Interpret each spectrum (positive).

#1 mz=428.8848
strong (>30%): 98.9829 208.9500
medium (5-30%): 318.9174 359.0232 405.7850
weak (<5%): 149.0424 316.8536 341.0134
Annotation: Reads as inorganic or metal-containing ion. Confidence 0.80. RT = 0.1 min

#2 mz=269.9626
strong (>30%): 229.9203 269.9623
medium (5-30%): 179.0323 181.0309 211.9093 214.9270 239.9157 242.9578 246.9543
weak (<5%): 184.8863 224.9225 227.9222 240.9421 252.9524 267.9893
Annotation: Reads as inorganic or metal-containing ion. Confidence 0.80. RT = 0.2 min

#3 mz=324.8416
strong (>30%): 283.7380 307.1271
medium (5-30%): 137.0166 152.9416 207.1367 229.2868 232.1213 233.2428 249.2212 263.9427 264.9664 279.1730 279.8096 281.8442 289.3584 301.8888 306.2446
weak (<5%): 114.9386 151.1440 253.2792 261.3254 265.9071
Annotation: Reads as inorganic or metal-containing ion. This scan alone may not settle the call. Confidence 0.78. RT = 0.3 min

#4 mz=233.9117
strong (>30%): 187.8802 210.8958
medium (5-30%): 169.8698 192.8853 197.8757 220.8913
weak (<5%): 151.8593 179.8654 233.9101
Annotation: Reads as inorganic or metal-containing ion. Confidence 0.80. RT = 0.3 min

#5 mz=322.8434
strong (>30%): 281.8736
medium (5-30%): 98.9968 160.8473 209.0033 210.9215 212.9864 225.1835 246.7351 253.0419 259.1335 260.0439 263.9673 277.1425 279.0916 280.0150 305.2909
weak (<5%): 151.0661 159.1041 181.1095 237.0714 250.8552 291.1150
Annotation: Reads as inorganic or metal-containing ion. This scan alone may not settle the call. Confidence 0.78. RT = 0.4 min

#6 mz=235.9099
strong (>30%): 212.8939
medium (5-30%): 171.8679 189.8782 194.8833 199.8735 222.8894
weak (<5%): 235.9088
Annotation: Reads as inorganic or metal-containing ion. Confidence 0.80. RT = 0.4 min

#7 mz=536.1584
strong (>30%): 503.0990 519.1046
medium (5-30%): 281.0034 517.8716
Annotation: Reads as siloxane background ion. This scan alone may not settle the call. Confidence 0.93. RT = 0.6 min

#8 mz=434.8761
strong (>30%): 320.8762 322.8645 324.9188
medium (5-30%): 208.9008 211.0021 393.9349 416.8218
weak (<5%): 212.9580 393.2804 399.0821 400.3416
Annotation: Reads as inorganic or metal-containing ion. Confidence 0.80. RT = 0.6 min

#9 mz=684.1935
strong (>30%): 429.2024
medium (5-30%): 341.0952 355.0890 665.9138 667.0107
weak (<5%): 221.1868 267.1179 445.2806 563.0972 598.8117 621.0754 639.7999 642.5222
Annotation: Reads as siloxane background ion. This scan alone may not settle the call. Confidence 0.93. RT = 0.7 min

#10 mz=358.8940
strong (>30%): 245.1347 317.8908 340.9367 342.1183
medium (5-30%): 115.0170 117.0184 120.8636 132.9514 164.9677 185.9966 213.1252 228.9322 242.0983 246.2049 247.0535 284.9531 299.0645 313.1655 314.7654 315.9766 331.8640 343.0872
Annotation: Reads as inorganic or metal-containing ion. This scan alone may not settle the call. Confidence 0.78. RT = 0.7 min

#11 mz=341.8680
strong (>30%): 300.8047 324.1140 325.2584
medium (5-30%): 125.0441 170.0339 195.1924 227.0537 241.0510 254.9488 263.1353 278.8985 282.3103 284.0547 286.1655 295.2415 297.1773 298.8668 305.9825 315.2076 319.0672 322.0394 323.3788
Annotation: Reads as inorganic or metal-containing ion. This scan alone may not settle the call. Confidence 0.78. RT = 0.8 min

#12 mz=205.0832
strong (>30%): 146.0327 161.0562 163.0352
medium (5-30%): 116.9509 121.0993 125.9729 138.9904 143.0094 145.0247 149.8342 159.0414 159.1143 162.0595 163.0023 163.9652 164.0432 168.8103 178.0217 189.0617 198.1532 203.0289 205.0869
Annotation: Precursor loses C3H6 to 163.0352, C2H6O to 159.0414. Formula: undetermined. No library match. RT = 0.9 min

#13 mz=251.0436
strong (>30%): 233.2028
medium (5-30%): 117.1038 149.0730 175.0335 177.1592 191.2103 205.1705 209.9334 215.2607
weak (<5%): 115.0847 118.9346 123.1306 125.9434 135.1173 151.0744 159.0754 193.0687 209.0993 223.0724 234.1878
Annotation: Reads as inorganic or metal-containing ion. This scan alone may not settle the call. Confidence 0.78. RT = 1.0 min

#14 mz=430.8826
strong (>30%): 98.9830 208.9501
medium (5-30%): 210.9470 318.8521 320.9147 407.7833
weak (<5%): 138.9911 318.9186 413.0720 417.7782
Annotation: Reads as inorganic or metal-containing ion. Confidence 0.80. RT = 1.1 min

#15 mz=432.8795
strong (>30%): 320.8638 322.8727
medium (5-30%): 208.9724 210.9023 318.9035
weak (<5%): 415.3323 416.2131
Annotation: Reads as inorganic or metal-containing ion. Confidence 0.80. RT = 1.1 min

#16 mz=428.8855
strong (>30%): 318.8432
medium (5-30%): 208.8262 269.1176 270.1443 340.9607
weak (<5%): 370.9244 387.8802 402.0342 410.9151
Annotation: Reads as inorganic or metal-containing ion. Confidence 0.65. RT = 1.1 min

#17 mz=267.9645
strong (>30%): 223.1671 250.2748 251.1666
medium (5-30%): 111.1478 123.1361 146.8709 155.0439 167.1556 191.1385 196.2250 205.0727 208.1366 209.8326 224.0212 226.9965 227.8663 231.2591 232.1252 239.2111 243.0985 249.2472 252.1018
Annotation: Reads as inorganic or metal-containing ion. This scan alone may not settle the call. Confidence 0.78. RT = 1.1 min

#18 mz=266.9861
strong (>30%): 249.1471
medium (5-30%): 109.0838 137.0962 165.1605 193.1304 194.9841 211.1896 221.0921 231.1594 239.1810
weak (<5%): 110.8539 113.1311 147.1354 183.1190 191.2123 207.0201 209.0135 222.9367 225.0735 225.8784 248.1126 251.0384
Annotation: Reads as inorganic or metal-containing ion. This scan alone may not settle the call. Confidence 0.78. RT = 1.2 min

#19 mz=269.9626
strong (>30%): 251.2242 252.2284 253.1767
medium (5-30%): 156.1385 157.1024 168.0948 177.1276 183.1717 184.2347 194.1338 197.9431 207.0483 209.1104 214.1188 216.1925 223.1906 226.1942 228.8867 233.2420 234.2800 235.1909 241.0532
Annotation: Reads as inorganic or metal-containing ion. This scan alone may not settle the call. Confidence 0.78. RT = 1.3 min

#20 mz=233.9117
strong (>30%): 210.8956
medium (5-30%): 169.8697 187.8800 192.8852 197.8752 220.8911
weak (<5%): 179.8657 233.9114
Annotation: Reads as inorganic or metal-containing ion. Confidence 0.80. RT = 1.4 min

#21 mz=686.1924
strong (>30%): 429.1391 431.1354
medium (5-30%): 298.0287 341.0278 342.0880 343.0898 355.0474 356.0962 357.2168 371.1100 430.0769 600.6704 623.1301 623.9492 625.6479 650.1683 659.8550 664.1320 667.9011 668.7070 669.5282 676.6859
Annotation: Tentative composition C29H36NO18+. Confidence 0.61. RT = 1.5 min.
Peak formulas, by exact mass: 341.0278 C17H9O8+; 356.0962 C15H18NO9+; 429.1391 C19H25O11+; 430.0769 C20H16NO10+; 431.1354 C22H23O9+; 650.1683 C29H32NO16+ loss of 2 H2O

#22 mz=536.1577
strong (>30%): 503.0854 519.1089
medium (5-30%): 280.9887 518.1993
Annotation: Reads as siloxane background ion. This scan alone may not settle the call. Confidence 0.93. RT = 1.5 min

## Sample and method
Organism: Homo sapiens
Acquired on: LTQ Orbitrap Velos
Run details: strain: Calu-3; time: 24 h; treatment: pandemic H1N1 influenza virus (Cal04); method: lipidomics LC-MS/MS, positive mode, C18 column, LTQ Orbitrap Velos; material: cultured lung cells, lipid extract; extract: MPLEx chloroform/methanol, organic phase (lipids)
Study: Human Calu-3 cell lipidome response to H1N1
Keywords: omics, lipidomics, H7N9
MassIVE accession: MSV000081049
